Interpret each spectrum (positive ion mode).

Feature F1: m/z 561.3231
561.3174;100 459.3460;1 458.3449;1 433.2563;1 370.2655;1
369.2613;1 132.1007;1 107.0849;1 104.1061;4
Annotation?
Low-mass fragments fit 132.1007 C6H14NO2+, 107.0849 C8H11+, 104.1061 C5H14NO+. Possible markers: 104.1061 (choline). Formula: undetermined. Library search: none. RT 550 s.

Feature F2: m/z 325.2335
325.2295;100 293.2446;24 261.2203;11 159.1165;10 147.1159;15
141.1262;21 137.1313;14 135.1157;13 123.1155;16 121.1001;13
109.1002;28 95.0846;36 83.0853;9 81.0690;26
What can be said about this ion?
Low-mass fragments fit 141.1262 C9H17O+, 123.1155 C9H15+, 121.1001 C9H13+, 109.1002 C8H13+, 95.0846 C7H11+, 83.0853 C6H11+, 81.0690 C6H9+. Formula: undetermined. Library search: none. RT 639 s.

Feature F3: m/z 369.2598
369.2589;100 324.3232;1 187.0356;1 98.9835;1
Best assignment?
Ion formula probably C19H38NaO5+. This ion alone may not settle the call. RT 622 s.

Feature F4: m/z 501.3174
319.1133;98 [C10H24O9P+] 275.0874;14 [C8H20O8P+] 257.0771;16 [C8H18O7P+] 231.0612;13 [C6H16O7P+] 213.0510;20 [C6H14O6P+]
187.0357;9 [C4H12O6P+] 177.1109;13 [C8H17O4+] 169.0250;76 [C4H10O5P+] 133.0851;100 [C6H13O3+] 124.9990;82 [C2H6O4P+]
89.0590;67 [C4H9O2+] 85.1005;16 [C6H13+] 71.0849;18 [C5H11+] 57.0693;8 [C4H9+]
Identity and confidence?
[M+H]+ of C23H49O9P; a weak lead is CCCCCCCCCCCCCOCCOCCOCCOCCOCCOP(=O)(O)O or something close to it. RT 593 s.
Candidates for C23H49O9P [M+H]+, with the chance of each: CCCCCCCCCCCCCOCCOCCOCCOCCOCCOP(=O)(O)O (0.21); not listed (0.79)

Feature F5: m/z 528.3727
382.2931;3 227.1627;13 [C13H23O3+] 183.1365;2 145.0850;100 [C7H13O3+] 131.0694;5 [C6H11O3+]
117.0534;2 106.0855;6 88.0751;3 87.0431;3 73.0641;34 [C4H9O+]
Best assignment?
C25H54NO10+; most likely C25H50O10 as [M+NH4]+. No structure assigned. RT 503 s.

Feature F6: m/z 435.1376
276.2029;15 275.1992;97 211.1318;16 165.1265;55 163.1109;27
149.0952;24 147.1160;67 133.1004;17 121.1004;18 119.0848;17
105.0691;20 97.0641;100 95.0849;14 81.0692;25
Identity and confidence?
Low-mass fragments fit 165.1265 C11H17O+, 163.1109 C11H15O+, 149.0952 C10H13O+, 147.1160 C11H15+, 133.1004 C10H13+, 121.1004 C9H13+, 119.0848 C9H11+, 105.0691 C8H9+, 97.0641 C6H9O+, 95.0849 C7H11+, 81.0692 C6H9+. Tentative formulas, best first: C20H28BrN4O2+ (92% of fragment height). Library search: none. RT 624 s.

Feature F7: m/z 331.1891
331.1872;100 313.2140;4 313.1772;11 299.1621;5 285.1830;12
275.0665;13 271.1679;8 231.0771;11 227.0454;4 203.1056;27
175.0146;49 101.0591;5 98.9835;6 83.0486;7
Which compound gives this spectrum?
The ion is C20H27O4+. RT 506 s.

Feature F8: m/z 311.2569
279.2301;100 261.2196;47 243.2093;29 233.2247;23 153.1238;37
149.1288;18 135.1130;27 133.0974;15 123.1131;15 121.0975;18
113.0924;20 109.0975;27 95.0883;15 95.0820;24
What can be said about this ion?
The ion is C19H35O3+. RT 644 s.

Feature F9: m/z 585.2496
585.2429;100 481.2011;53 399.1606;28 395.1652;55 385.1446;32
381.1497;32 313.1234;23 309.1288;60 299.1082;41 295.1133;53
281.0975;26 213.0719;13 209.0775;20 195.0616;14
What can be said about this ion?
Tentative formulas, best first: C26H42NaO13+ (98% of fragment height). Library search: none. RT 511 s.

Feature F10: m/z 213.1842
195.1154;11 185.1316;18 185.0948;18 181.1577;63 [C12H21O+] 171.1165;16
163.1472;100 [C12H19+] 157.1004;18 135.1161;11 [C10H15+] 121.1007;12 111.0797;11 [C7H11O+]
107.0848;20 [C8H11+] 97.1005;18 [C7H13+] 83.0848;19 [C6H11+] 81.0694;10 [C6H9+]
Which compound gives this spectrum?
Tentatively the lipid FA 12:1 methyl ester (C13H24O2, [M+H]+). RT 519 s.

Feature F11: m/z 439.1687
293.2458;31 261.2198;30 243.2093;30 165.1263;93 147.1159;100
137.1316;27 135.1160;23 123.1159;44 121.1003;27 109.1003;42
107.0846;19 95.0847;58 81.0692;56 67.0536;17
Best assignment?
Low-mass fragments fit 165.1263 C11H17O+, 147.1159 C11H15+, 137.1316 C10H17+, 135.1160 C10H15+, 123.1159 C9H15+, 121.1003 C9H13+, 109.1003 C8H13+, 107.0846 C8H11+, 95.0847 C7H11+, 81.0692 C6H9+, 67.0536 C5H7+. Formula: undetermined. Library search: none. RT 591 s.

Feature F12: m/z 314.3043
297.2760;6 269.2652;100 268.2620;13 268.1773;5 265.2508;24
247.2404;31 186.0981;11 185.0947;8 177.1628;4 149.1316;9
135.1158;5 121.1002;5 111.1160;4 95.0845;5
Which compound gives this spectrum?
The ion is C19H40NO2+. RT 504 s.

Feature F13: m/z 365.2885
347.2000;15 305.1503;10 193.1210;9 [C12H17O2+] 175.1104;8 [C12H15O+] 173.1531;24 [C10H21O2+]
135.0795;9 [C9H11O+] 121.1002;11 [C9H13+] 117.0901;26 [C6H13O2+] 115.1106;20 [C7H15O+] 109.1001;8 [C8H13+]
89.0587;8 [C4H9O2+] 81.0693;8 [C6H9+] 59.0486;100 [C3H7O+] 57.0697;9 [C4H9+]
Best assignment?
Ion formula probably C19H41O6+. RT 525 s.
Candidates for C19H40O6 [M+H]+, with the chance of each: 5,8,11,14-tetramethyl-4,7,10,13,16-pentaoxaicosan-2-ol, CCCCOCC(C)OCC(C)OCC(C)OCC(C)OCC(C)O (0.34); CCCCOC(C)COC(C)COC(C)COC(C)COC(C)CO (0.09); CC(C)COC(C)COC(C)COC(C)COC(C)COC(C)CO (0.07); not listed (0.50)

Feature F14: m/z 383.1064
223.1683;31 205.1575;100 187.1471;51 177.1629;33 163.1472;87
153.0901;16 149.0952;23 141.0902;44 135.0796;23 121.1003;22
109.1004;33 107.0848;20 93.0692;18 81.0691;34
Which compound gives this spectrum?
Low-mass fragments fit 163.1472 C12H19+, 153.0901 C9H13O2+, 149.0952 C10H13O+, 141.0902 C8H13O2+, 135.0796 C9H11O+, 121.1003 C9H13+, 109.1004 C8H13+, 107.0848 C8H11+, 93.0692 C7H9+, 81.0691 C6H9+. Tentative formulas, best first: C18H24O5PS+ (97% of fragment height). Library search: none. RT 529 s.

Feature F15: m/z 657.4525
657.4498;100 [precursor] 588.3185;1 517.5383;1 236.8716;1 200.7700;1
149.1309;1 [C11H17+] 142.9973;2 [C5H3O5+] 121.0639;2 [C8H9O+] 117.0904;4 [C6H13O2+] 89.0591;3
81.0697;2 [C6H9+] 71.0848;7 [C5H11+] 59.0492;3 [C3H7O+] 57.0698;3 [C4H9+]
What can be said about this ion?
[M+Na]+ of C34H66O10; a weak lead is CCCCCCCCC=CCCCCCCCC(=O)OCCOCCOCCOCCOCCOCCOCCOCCO or something close to it. This ion alone may not settle the call. RT 653 s.

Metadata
Source given for the study: environmental samples
Acquired on: LTQ Orbitrap Elite
Study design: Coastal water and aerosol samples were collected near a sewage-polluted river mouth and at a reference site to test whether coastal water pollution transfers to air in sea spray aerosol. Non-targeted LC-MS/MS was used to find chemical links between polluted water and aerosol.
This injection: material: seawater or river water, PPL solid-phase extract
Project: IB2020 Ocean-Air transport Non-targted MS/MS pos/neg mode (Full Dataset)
